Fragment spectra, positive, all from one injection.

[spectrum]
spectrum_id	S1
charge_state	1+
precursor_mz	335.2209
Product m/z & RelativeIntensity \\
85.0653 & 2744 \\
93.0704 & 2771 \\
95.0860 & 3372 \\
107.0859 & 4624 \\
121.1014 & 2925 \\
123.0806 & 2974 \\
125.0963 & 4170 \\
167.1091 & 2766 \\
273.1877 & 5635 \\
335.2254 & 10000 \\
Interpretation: By mass alone: 125.0963 C8H13O+, 123.0806 C8H11O+, 121.1014 C9H13+, 107.0859 C8H11+, 95.0860 C7H11+, 93.0704 C7H9+, 85.0653 C5H9O+. No formula scored well. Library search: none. RT 4.4 min.

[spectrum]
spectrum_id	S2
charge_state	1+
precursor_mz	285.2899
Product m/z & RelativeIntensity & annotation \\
86.0970 & 222 &  \\
95.0860 & 176 &  \\
109.1016 & 147 &  \\
183.1743 & 276 &  \\
240.2320 & 10000 & C15H30NO+ loss of C2H7N \\
241.2354 & 2025 &  \\
245.0781 & 227 &  \\
285.2898 & 5825 & C17H37N2O+ precursor \\
Interpretation: [M+H]+ of C17H36N2O; probably N-[3-(Dimethylamino)propyl]dodecanamide, CCCCCCCCCCCC(=O)NCCCN(C)C or a near isomer. Class: Fatty Acyls. RT 4.4 min.
Possible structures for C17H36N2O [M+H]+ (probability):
- 90% N-[3-(Dimethylamino)propyl]dodecanamide, CCCCCCCCCCCC(=O)NCCCN(C)C
- 10% other

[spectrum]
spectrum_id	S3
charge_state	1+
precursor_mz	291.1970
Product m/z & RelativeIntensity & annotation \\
81.0705 & 1621 & C6H9+ \\
83.0861 & 1714 & C6H11+ \\
93.0704 & 1815 & C7H9+ \\
95.0860 & 1677 & C7H11+ \\
107.0859 & 1736 & C8H11+ \\
109.1015 & 1729 & C8H13+ \\
251.0466 & 3044 &  \\
273.1877 & 10000 &  \\
274.1913 & 2175 &  \\
291.2000 & 2413 &  \\
Interpretation: Ion formula probably C18H27O3+. A better scan would help confirm this. RT 4.5 min.

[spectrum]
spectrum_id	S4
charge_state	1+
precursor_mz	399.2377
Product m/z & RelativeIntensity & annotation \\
81.0704 & 4041 & C6H9+ \\
83.0862 & 3806 & C6H11+ \\
95.0860 & 3391 & C7H11+ \\
97.1016 & 6680 & C7H13+ \\
107.0859 & 3831 & C8H11+ \\
109.1015 & 10000 & C8H13+ \\
125.0962 & 9595 & C8H13O+ \\
189.1120 & 6055 & C9H17O4+ \\
227.1272 & 4062 & C12H19O4+ \\
399.2364 & 7017 & C21H35O7+ precursor \\
Interpretation: Ion C21H35O7+, likely [M+H]+ of C21H34O7; structure open. RT 4.5 min.

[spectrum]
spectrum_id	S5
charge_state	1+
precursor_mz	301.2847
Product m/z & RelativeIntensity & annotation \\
183.1742 & 212 &  \\
240.2319 & 10000 & C15H30NO+ loss of C2H7NO \\
241.2352 & 2041 &  \\
242.2381 & 123 &  \\
301.2845 & 1205 & C17H37N2O2+ precursor \\
Interpretation: [M+H]+ of C17H36N2O2; probably lauramidopropyl dimethylamine oxide, CCCCCCCCCCCC(=O)NCCC[N+](C)(C)[O-] or a near isomer. Class: Fatty Acyls. RT 4.5 min.
Possible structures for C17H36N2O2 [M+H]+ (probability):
- 76% lauramidopropyl dimethylamine oxide, CCCCCCCCCCCC(=O)NCCC[N+](C)(C)[O-]
- 24% other

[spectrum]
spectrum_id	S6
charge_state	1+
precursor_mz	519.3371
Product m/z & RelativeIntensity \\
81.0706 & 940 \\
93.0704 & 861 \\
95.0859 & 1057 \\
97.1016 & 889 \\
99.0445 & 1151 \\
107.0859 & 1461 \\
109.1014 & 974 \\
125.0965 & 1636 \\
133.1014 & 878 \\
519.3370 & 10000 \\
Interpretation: By mass alone: 133.1014 C10H13+, 125.0965 C8H13O+, 109.1014 C8H13+, 107.0859 C8H11+, 99.0445 C5H7O2+, 97.1016 C7H13+, 95.0859 C7H11+, 93.0704 C7H9+, 81.0706 C6H9+. No formula scored well. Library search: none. RT 4.5 min.

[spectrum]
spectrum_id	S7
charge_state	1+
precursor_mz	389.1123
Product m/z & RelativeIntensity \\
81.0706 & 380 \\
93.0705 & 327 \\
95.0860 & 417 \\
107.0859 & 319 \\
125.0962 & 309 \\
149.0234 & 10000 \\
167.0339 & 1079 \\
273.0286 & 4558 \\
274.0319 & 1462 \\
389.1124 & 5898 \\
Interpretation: Candidate ion formulas, none certain: C14H21N4O7S+ (score 0.21, explains 92%); C22H17N2O5+ (score 0.13, explains 92%). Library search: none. RT 4.5 min.

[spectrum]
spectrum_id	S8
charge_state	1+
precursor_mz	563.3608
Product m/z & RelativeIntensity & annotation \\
81.0706 & 782 & C6H9+ \\
93.0704 & 784 & C7H9+ \\
95.0860 & 1053 & C7H11+ \\
107.0858 & 984 & C8H11+ \\
121.1016 & 580 & C9H13+ \\
123.0806 & 629 & C8H11O+ \\
125.0962 & 1302 & C8H13O+ \\
227.1267 & 699 &  \\
383.2939 & 876 & C26H39O2+ \\
563.3583 & 10000 & C32H51O8+ precursor \\
Interpretation: Ion formula probably C32H51O8+. A better scan would help confirm this. RT 4.5 min.

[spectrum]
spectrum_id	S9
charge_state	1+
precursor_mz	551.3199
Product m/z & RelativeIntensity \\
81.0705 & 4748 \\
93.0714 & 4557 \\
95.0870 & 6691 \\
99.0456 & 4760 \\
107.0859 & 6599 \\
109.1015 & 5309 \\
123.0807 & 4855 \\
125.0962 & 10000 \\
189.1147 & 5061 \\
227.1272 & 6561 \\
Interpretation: By mass alone: 125.0962 C8H13O+, 123.0807 C8H11O+, 109.1015 C8H13+, 107.0859 C8H11+, 81.0705 C6H9+. No formula scored well. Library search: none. RT 4.6 min.

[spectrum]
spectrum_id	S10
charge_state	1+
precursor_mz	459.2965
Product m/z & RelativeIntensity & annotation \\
81.0713 & 1931 &  \\
93.0704 & 2021 & C7H9+ \\
95.0860 & 2495 & C7H11+ \\
99.0808 & 1666 & C6H11O+ \\
107.0858 & 2111 & C8H11+ \\
121.1014 & 1946 & C9H13+ \\
125.0962 & 1943 & C8H13O+ \\
277.2159 & 5391 & C18H29O2+ \\
295.2265 & 10000 & C18H31O3+ \\
296.2296 & 2378 &  \\
Interpretation: Ion formula probably C24H43O8+. May be an in-source fragment. RT 4.6 min.

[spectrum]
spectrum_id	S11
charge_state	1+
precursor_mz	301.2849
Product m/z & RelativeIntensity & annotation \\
81.0705 & 669 & C6H9+ \\
95.0859 & 779 & C7H11+ \\
101.0600 & 581 & C5H9O2+ \\
111.0443 & 860 & C6H7O2+ \\
113.0599 & 450 & C6H9O2+ \\
129.0548 & 654 &  \\
135.1168 & 337 &  \\
240.2319 & 10000 & C15H30NO+ loss of C2H7NO \\
241.2352 & 1873 &  \\
301.2846 & 1158 & C17H37N2O2+ precursor \\
Interpretation: [M+H]+ of C17H36N2O2; probably lauramidopropyl dimethylamine oxide, CCCCCCCCCCCC(=O)NCCC[N+](C)(C)[O-] or a near isomer. RT 4.7 min.
Possible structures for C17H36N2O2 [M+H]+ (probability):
- 73% lauramidopropyl dimethylamine oxide, CCCCCCCCCCCC(=O)NCCC[N+](C)(C)[O-]
- 27% other

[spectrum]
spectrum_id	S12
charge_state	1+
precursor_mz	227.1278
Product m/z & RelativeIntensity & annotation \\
81.0705 & 2330 & C6H9+ \\
93.0703 & 2471 & C7H9+ \\
95.0860 & 4321 & C7H11+ \\
107.0859 & 2708 & C8H11+ \\
109.1015 & 5259 & C8H13+ \\
121.1015 & 1968 & C9H13+ \\
135.1186 & 4944 &  \\
145.1011 & 2197 & C11H13+ loss of CH6O4 \\
163.1117 & 7358 & C11H15O+ loss of CH2O2 + H2O \\
227.1275 & 10000 & C12H19O4+ precursor \\
Interpretation: Ion C12H19O4+, likely [M+H]+ of C12H18O4; structure open. RT 4.7 min.

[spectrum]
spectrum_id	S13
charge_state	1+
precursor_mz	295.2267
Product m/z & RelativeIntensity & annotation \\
81.0705 & 7876 & C6H9+ \\
93.0703 & 6284 & C7H9+ \\
95.0860 & 7290 & C7H11+ \\
99.0809 & 6260 & C6H11O+ \\
107.0859 & 5967 & C8H11+ \\
121.1014 & 7363 & C9H13+ \\
133.0648 & 9341 & C9H9O+ \\
151.1116 & 6455 & C10H15O+ \\
277.2208 & 9604 &  \\
295.2260 & 10000 & C18H31O3+ precursor \\
Interpretation: Ion C18H31O3+, likely [M+H]+ of C18H30O3; structure open. RT 4.7 min.

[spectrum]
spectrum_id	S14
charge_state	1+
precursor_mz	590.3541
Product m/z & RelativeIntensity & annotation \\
83.0861 & 2563 & C6H11+ \\
97.1016 & 4600 & C7H13+ \\
107.0859 & 2166 & C8H11+ \\
123.0806 & 2637 & C8H11O+ \\
125.0963 & 7500 & C8H13O+ \\
189.1120 & 7417 & C9H17O4+ \\
213.1118 & 2328 & C11H17O4+ \\
227.1277 & 10000 & C12H19O4+ \\
228.1310 & 2186 &  \\
245.1382 & 4875 & C12H21O5+ \\
Interpretation: Ion formula probably C29H52NO11+. A better scan would help confirm this. RT 4.7 min.

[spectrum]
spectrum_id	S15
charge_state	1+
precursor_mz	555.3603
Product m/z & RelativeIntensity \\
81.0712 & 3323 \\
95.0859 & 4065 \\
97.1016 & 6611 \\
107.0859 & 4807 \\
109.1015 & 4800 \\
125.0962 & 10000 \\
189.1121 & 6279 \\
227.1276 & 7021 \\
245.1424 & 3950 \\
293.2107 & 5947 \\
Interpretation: By mass alone: 125.0962 C8H13O+, 109.1015 C8H13+, 107.0859 C8H11+, 97.1016 C7H13+, 95.0859 C7H11+. No formula scored well. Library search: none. RT 4.7 min.

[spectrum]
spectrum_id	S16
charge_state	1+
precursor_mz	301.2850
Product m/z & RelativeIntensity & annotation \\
81.0705 & 983 & C6H9+ \\
95.0860 & 1121 & C7H11+ \\
101.0602 & 836 & C5H9O2+ \\
109.1015 & 383 &  \\
111.0444 & 1361 & C6H7O2+ \\
129.0547 & 1185 &  \\
147.0652 & 478 &  \\
240.2321 & 10000 & C15H30NO+ loss of C2H7NO \\
241.2354 & 2089 &  \\
301.2846 & 1039 & C17H37N2O2+ precursor \\
Interpretation: [M+H]+ of C17H36N2O2; probably lauramidopropyl dimethylamine oxide, CCCCCCCCCCCC(=O)NCCC[N+](C)(C)[O-] or a near isomer. Class: Fatty Acyls. RT 4.8 min.
Possible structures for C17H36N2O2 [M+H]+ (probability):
- 72% lauramidopropyl dimethylamine oxide, CCCCCCCCCCCC(=O)NCCC[N+](C)(C)[O-]
- 28% other

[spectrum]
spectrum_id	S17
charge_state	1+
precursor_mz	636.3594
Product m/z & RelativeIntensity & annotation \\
81.0705 & 2471 & C6H9+ \\
95.0859 & 2479 & C7H11+ \\
97.1016 & 6636 & C7H13+ \\
107.0859 & 3232 & C8H11+ \\
123.0805 & 3958 & C8H11O+ \\
125.0963 & 9854 & C8H13O+ \\
151.0773 & 2915 &  \\
189.1121 & 8154 & C9H17O4+ \\
227.1274 & 10000 & C12H19O4+ \\
415.2319 & 4734 & C21H35O8+ \\
Interpretation: Ion formula probably C30H54NO13+. RT 4.8 min.

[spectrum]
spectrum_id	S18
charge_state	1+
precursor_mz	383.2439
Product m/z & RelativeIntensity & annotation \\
81.0705 & 1631 & C6H9+ \\
83.0861 & 1057 & C6H11+ \\
93.0704 & 964 & C7H9+ \\
95.0860 & 2383 & C7H11+ \\
109.1015 & 8770 & C8H13+ \\
119.0858 & 1216 & C9H11+ \\
125.0978 & 935 &  \\
155.1088 & 1077 &  \\
173.1173 & 2140 & C9H17O3+ \\
383.2410 & 10000 & C21H35O6+ precursor \\
Interpretation: Ion formula probably C21H35O6+. RT 4.8 min.

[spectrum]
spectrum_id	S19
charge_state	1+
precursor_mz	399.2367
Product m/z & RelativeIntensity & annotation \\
95.0860 & 4468 & C7H11+ \\
97.1016 & 7251 & C7H13+ \\
109.1016 & 9785 & C8H13+ \\
125.0963 & 10000 & C8H13O+ \\
129.0676 & 5352 &  \\
130.0500 & 8921 &  \\
147.0784 & 5083 &  \\
163.0754 & 6675 & C10H11O2+ \\
189.1122 & 5132 & C9H17O4+ \\
399.2375 & 6255 & C21H35O7+ precursor \\
Interpretation: Ion formula probably C21H35O7+. May be an in-source fragment. RT 4.8 min.

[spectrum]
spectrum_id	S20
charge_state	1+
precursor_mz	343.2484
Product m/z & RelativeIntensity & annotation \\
81.0705 & 1886 & C6H9+ \\
85.0289 & 10000 & C4H5O2+ \\
95.0860 & 2266 & C7H11+ \\
109.1014 & 2034 & C8H13+ \\
121.1013 & 2656 & C9H13+ \\
135.1168 & 1471 & C10H15+ \\
191.1793 & 1691 & C14H23+ \\
227.2002 & 1449 & C14H27O2+ \\
240.2319 & 8501 &  \\
241.2353 & 1669 &  \\
Interpretation: Ion C19H35O5+, likely [M+H]+ of C19H34O5; structure open. A better scan would help confirm this. RT 4.8 min.

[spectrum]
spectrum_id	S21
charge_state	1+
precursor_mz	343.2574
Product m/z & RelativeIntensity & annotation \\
84.0449 & 2092 & C4H6NO+ \\
85.0290 & 1859 & C4H5O2+ \\
95.0860 & 1481 & C7H11+ \\
101.0602 & 2261 & C5H9O2+ \\
111.0443 & 2781 & C6H7O2+ \\
129.0549 & 2076 & C6H9O3+ \\
129.0660 & 4280 & C5H9N2O2+ \\
130.0500 & 10000 & C5H8NO3+ \\
147.0765 & 3926 & C5H11N2O3+ \\
240.2320 & 5864 & C15H30NO+ \\
Interpretation: Ion C18H35N2O4+, likely [M+H]+ of C18H34N2O4; structure open. RT 4.9 min.

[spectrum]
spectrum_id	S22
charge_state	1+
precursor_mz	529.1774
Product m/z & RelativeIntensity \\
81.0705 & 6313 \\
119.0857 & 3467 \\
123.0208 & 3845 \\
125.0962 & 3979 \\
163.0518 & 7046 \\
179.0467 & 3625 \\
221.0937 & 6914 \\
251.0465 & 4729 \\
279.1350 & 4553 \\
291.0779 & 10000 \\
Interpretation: By mass alone: 125.0962 C8H13O+, 119.0857 C9H11+, 81.0705 C6H9+. Candidate ion formulas, none certain: C31H30O6P+ (score 0.08, explains 88%). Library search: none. RT 4.9 min.

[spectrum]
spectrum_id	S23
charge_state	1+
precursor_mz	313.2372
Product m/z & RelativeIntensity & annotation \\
81.0705 & 4778 & C6H9+ \\
93.0703 & 3530 & C7H9+ \\
95.0860 & 6519 & C7H11+ \\
109.1015 & 3147 & C8H13+ \\
113.0964 & 3875 & C7H13O+ \\
121.1014 & 4028 & C9H13+ \\
141.1292 & 3289 &  \\
149.0597 & 7129 & C9H9O2+ \\
277.2161 & 6826 & C18H29O2+ loss of 2 H2O \\
295.2265 & 10000 & C18H31O3+ loss of H2O \\
Interpretation: Ion C18H33O4+, likely [M+H]+ of C18H32O4; structure open. RT 4.9 min.

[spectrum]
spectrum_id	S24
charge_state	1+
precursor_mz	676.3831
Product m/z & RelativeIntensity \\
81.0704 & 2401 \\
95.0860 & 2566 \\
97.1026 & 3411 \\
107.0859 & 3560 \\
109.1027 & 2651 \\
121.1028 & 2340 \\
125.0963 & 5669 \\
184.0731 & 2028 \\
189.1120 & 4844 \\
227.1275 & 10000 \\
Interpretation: By mass alone: 125.0963 C8H13O+, 107.0859 C8H11+, 95.0860 C7H11+, 81.0704 C6H9+. No formula scored well. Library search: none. RT 4.9 min.

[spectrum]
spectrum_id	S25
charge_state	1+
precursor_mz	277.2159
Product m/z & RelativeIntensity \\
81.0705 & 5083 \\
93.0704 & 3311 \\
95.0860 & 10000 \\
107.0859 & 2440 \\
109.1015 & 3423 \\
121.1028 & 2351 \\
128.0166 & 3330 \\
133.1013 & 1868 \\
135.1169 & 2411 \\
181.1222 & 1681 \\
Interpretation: Candidate ion formulas, none certain: C18H29O2+ (score 0.86, explains 70%). If C18H29O2+: peaks explained: 181.1222 C11H17O2+, 135.1169 C10H15+, 133.1013 C10H13+, 109.1015 C8H13+, 107.0859 C8H11+, 95.0860 C7H11+, 93.0704 C7H9+, 81.0705 C6H9+. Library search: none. RT 4.9 min.

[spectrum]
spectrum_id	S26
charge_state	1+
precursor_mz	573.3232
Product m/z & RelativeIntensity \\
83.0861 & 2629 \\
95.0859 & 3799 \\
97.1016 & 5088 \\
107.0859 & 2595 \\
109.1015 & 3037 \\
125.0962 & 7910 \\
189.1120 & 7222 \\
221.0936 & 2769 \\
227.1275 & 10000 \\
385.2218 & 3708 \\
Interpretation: By mass alone: 125.0962 C8H13O+, 109.1015 C8H13+, 107.0859 C8H11+, 97.1016 C7H13+, 95.0859 C7H11+, 83.0861 C6H11+. Candidate ion formulas, none certain: C27H50NaO11+ (score 0.42, explains 97%). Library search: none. RT 5.0 min.

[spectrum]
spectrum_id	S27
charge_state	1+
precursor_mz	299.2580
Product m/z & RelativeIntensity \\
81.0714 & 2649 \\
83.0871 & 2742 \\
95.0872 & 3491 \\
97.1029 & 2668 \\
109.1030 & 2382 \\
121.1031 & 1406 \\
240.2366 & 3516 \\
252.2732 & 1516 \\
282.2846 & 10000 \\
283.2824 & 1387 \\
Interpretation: The ion is C18H35O3+. A better scan would help confirm this. Much of the strong signal is not assigned to this ion. RT 5.0 min.

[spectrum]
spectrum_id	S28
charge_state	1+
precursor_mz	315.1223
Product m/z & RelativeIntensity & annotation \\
95.0495 & 109 &  \\
105.0338 & 1938 & C7H5O+ \\
106.0371 & 170 &  \\
149.0596 & 10000 & C9H9O2+ \\
150.0629 & 1177 &  \\
Interpretation: [M+H]+ of C18H18O5; probably Diethylene glycol dibenzoate, O=C(OCCOCCOC(=O)c1ccccc1)c1ccccc1 or a near isomer. RT 5.0 min.
Possible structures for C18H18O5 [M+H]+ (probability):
- 42% Diethylene glycol dibenzoate, O=C(OCCOCCOC(=O)c1ccccc1)c1ccccc1
- 58% other

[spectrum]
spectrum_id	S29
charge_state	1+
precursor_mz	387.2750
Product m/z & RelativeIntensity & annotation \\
81.0704 & 5664 & C6H9+ \\
83.0497 & 5879 & C5H7O+ \\
93.0704 & 4988 & C7H9+ \\
95.0860 & 5098 & C7H11+ \\
107.0859 & 4685 & C8H11+ \\
111.0444 & 5449 & C6H7O2+ \\
121.1014 & 10000 & C9H13+ \\
129.0547 & 8911 & C6H9O3+ \\
135.1169 & 7368 & C10H15+ \\
205.1950 & 5459 & C15H25+ \\
Interpretation: Ion formula probably C21H39O6+. A better scan would help confirm this. RT 5.2 min.

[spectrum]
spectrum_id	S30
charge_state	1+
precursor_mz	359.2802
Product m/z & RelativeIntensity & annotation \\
81.0705 & 3354 & C6H9+ \\
93.0703 & 2637 & C7H9+ \\
95.0860 & 4863 & C7H11+ \\
113.0964 & 4011 & C7H13O+ \\
121.1028 & 3713 &  \\
125.0962 & 2888 & C8H13O+ \\
139.1118 & 2583 & C9H15O+ \\
165.1274 & 2727 & C11H17O+ \\
277.2160 & 10000 & C18H29O2+ loss of C2H10O3 \\
323.2576 & 4419 & C20H35O3+ loss of 2 H2O \\
Interpretation: A weak lead: FA 18:1;O3 ethyl ester, C20H38O5, [M+H]+. RT 5.2 min.

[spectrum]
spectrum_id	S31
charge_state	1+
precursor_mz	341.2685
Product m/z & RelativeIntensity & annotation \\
81.0704 & 395 &  \\
85.1017 & 521 & C6H13+ \\
95.0860 & 589 & C7H11+ \\
105.0338 & 6558 & C7H5O+ \\
113.0963 & 723 & C7H13O+ \\
121.1013 & 682 & C9H13+ \\
139.1117 & 502 & C9H15O+ \\
163.0752 & 10000 & C10H11O2+ \\
277.2159 & 1160 & C18H29O2+ loss of C2H8O2 \\
323.2577 & 415 & C20H35O3+ loss of H2O \\
Interpretation: The ion is C20H37O4+. A better scan would help confirm this. RT 5.3 min.

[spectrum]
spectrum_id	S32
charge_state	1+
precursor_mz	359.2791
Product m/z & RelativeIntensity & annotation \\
81.0705 & 2627 & C6H9+ \\
85.1017 & 3430 & C6H13+ \\
95.0860 & 4126 & C7H11+ \\
113.0963 & 5166 & C7H13O+ \\
121.1013 & 4399 & C9H13+ \\
139.1117 & 3726 & C9H15O+ \\
163.0752 & 5659 & C10H11O2+ \\
165.1273 & 3218 & C11H17O+ \\
277.2159 & 10000 & C18H29O2+ loss of C2H10O3 \\
323.2578 & 5073 & C20H35O3+ loss of 2 H2O \\
Interpretation: A weak lead: FA 18:1;O3 ethyl ester, C20H38O5, [M+H]+. RT 5.3 min.

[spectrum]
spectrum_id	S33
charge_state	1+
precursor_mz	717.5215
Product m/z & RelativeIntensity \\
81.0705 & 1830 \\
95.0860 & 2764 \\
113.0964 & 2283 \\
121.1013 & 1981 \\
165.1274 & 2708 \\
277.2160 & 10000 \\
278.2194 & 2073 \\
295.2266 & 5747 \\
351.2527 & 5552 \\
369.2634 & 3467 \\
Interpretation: By mass alone: 121.1013 C9H13+, 113.0964 C7H13O+, 95.0860 C7H11+, 81.0705 C6H9+. No formula scored well. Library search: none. RT 5.3 min.

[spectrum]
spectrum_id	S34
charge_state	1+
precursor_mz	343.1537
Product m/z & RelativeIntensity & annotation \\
95.0495 & 203 &  \\
105.0338 & 7690 & C7H5O+ \\
106.0371 & 687 &  \\
163.0752 & 10000 & C10H11O2+ \\
164.0786 & 1333 &  \\
Interpretation: [M+H]+ of C20H22O5; best candidate, uncertain: Di(propylene glycol) dibenzoate, CC(COCC(C)OC(=O)c1ccccc1)OC(=O)c1ccccc1. RT 5.3 min.
Possible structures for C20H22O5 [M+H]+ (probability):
- 61% Di(propylene glycol) dibenzoate, CC(COCC(C)OC(=O)c1ccccc1)OC(=O)c1ccccc1
- 11% 2-(2-benzoyloxypropoxy)propyl benzoate, CC(COC(=O)c1ccccc1)OCC(C)OC(=O)c1ccccc1
- 10% 3-(3-benzoyloxypropoxy)propyl benzoate, O=C(OCCCOCCCOC(=O)c1ccccc1)c1ccccc1
- 9% 2-(1-benzoyloxypropan-2-yloxy)propyl benzoate, CC(COC(=O)c1ccccc1)OC(C)COC(=O)c1ccccc1
- 9% other

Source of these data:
Listed for the study as a whole: Homo sapiens, environmental samples
Instrument: Orbitrap (Q-Exactive)
Preparation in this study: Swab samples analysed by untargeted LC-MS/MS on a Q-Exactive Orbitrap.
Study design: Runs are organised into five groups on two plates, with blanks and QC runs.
Material: swab
Repository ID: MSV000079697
